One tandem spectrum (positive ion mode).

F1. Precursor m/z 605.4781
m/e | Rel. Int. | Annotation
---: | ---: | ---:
605.478 | 100 | C37H65O6+ precursor
587.585 | 1 | 
326.242 | 3 | 
325.768 | 2 | 
325.235 | 5 | C19H33O4+
319.264 | 14 | C21H35O2+
270.215 | 4 | 
269.261 | 1 | 
269.212 | 20 | C16H29O3+
263.234 | 3 | C18H31O+
251.197 | 10 | 
205.197 | 2 | 
137.133 | 7 | C10H17+
135.114 | 11 | 
123.117 | 24 | C9H15+
75.018 | 1 | 
Assignment: Ion formula probably C37H65O6+. Estimated probability 0.56. RT 6.5 min.
Chance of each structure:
- gigantetronenin, CCCCCCCCCCCCC=CCCC(O)C(O)CCC(O)C1CCC(CCCCCC(O)CC2=CC(C)OC2=O)O1 as [M+H-H2O]+ 13%
- CCCCCCCCCCC(O)C1CCC(C2CCC(C3CCC(CCCCCCCCCC4=CC(C)OC4=O)O3)O2)O1 as [M+H]+ 7%
- CCCCCCCCCCCCC(O)C1CCC(C(O)CCCCCCC(=O)CCCCC=CCC2=CC(C)OC2=O)O1 as [M+H]+ 3%
- something else 77%

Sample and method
Source: Thapsia garganica
Preparation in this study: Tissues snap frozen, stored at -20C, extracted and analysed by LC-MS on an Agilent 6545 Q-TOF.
Project: Thapsia Chemical Defense
Keywords: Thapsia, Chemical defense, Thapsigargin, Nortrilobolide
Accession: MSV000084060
